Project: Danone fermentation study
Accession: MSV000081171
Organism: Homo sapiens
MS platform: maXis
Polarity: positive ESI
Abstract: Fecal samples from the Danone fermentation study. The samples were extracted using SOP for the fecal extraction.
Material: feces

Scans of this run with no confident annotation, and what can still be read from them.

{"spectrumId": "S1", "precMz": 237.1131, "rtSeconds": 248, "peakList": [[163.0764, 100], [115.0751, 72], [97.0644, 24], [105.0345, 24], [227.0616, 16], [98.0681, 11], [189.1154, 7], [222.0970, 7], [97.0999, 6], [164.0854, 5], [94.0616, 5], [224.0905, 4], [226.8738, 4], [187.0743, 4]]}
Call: Ion formula C13H17O4+; adduct and structure open. A better scan would help confirm this.

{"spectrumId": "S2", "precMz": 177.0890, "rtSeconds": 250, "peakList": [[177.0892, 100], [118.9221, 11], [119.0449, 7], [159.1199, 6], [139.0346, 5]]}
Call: Best ion formula, uncertain: C9H14NaO2+. A better scan would help confirm this.

{"spectrumId": "S3", "precMz": 137.0963, "rtSeconds": 250, "peakList": [[137.0966, 100, "C9H13O+ (precursor)"], [109.1002, 32, "C8H13+"], [95.0484, 9, "C6H7O+"], [91.0548, 6, "C7H7+"], [120.0478, 5], [109.0695, 4]]}
Call: Ion C9H13O+, likely [M+H]+ of C9H12O; structure open.
Ranked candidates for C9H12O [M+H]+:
  0.06 1-cyclopropylcyclopent-2-ene-1-carbaldehyde, O=CC1(C2CC2)C=CCC1
  0.04 2-methyl-3-methylidenehepta-1,6-dien-1-one, C=CCCC(=C)C(C)=C=O
  0.04 tricyclo[3.3.0.03,7]octane-1-carbaldehyde, O=CC12CC3CC1CC3C2
  0.86 not listed

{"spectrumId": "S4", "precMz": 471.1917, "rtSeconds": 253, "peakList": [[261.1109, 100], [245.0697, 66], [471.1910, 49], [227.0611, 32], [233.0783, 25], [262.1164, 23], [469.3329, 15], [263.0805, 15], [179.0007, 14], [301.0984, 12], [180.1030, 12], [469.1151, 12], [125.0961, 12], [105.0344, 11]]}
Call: By mass alone: 125.0961 C8H13O+.

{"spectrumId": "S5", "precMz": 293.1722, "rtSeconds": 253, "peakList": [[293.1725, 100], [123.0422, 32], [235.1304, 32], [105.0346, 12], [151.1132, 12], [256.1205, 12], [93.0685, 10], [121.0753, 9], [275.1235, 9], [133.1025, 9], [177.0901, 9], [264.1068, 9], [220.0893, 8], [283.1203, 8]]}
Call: Best ion formula, uncertain: C15H26NaO4+.

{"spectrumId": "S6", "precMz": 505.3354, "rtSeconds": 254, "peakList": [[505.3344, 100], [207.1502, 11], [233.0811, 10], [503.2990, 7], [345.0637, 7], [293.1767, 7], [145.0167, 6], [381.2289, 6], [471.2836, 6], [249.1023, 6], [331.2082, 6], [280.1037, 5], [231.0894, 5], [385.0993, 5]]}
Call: Ion formula C24H50NaO9+; adduct and structure open. This ion alone may not settle the call.

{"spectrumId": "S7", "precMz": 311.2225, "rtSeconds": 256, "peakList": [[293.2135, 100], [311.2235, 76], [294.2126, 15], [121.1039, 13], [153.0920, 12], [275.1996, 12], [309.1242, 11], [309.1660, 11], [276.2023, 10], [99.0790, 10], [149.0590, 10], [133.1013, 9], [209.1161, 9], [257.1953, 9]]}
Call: By mass alone: 133.1013 C10H13+.

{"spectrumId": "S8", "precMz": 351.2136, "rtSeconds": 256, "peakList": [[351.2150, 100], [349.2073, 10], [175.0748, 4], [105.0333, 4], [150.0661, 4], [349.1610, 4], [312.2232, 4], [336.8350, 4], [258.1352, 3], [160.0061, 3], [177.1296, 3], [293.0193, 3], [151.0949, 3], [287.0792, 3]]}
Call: Best ion formula, uncertain: C18H32NaO5+. This ion alone may not settle the call.

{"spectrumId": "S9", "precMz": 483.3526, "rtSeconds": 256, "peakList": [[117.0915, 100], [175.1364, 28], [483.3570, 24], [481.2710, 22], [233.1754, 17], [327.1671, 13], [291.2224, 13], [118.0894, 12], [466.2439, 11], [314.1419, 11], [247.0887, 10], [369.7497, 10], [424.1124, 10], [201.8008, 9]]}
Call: Likely PPG (8), CC(O)COC(C)COC(C)COC(C)COC(C)COC(C)COC(C)COC(C)CO (C24H50O9, [M+H]+).

{"spectrumId": "S10", "precMz": 143.1071, "rtSeconds": 258, "peakList": [[143.1067, 100, "C8H15O2+ (precursor)"], [125.0961, 18, "C8H13O+"], [85.0646, 15, "C5H9O+"], [97.1065, 5], [98.9651, 4], [125.0253, 4], [86.0697, 4], [84.9592, 3]]}
Call: Ion C8H15O2+, likely [M+H]+ of C8H14O2; structure open. A better scan would help confirm this.
Ranked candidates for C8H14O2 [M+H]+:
  0.29 CCCC1CCCC(=O)O1
  0.04 4-(2-methylpropyl)oxolan-2-one, CC(C)CC1COC(=O)C1
  0.04 gamma-Octanolactone, CCCCC1CCC(=O)O1
  0.63 not listed

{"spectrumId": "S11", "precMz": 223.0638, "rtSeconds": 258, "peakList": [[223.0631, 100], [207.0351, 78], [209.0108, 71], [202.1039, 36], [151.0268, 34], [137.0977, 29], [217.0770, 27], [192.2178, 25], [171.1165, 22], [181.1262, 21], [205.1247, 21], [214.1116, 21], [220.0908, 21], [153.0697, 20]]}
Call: No annotation.

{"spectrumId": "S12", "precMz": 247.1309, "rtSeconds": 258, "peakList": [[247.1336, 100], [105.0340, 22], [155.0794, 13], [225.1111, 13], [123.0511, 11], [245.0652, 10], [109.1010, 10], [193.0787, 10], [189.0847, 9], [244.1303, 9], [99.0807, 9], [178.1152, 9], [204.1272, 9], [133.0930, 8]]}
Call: By mass alone: 109.1010 C8H13+, 99.0807 C6H11O+.

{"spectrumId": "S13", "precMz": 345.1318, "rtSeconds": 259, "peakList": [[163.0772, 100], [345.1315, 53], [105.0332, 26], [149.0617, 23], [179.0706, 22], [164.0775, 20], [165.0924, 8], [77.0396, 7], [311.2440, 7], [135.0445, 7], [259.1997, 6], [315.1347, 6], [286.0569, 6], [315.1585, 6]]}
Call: Best ion formula, uncertain: C19H21O6+. Much of the strong signal is not assigned to this ion.

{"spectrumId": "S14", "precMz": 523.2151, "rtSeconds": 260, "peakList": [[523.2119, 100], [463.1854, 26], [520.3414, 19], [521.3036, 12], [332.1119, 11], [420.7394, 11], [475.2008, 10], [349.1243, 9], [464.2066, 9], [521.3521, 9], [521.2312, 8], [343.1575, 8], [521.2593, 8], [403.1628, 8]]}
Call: Best ion formula, uncertain: C24H36NaO11+. A better scan would help confirm this.

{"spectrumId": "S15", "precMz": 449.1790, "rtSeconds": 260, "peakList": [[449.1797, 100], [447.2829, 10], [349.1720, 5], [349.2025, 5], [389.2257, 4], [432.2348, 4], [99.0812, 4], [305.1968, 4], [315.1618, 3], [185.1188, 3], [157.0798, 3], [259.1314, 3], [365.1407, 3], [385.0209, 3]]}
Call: Best ion formula, uncertain: C21H30NaO9+. A better scan would help confirm this.
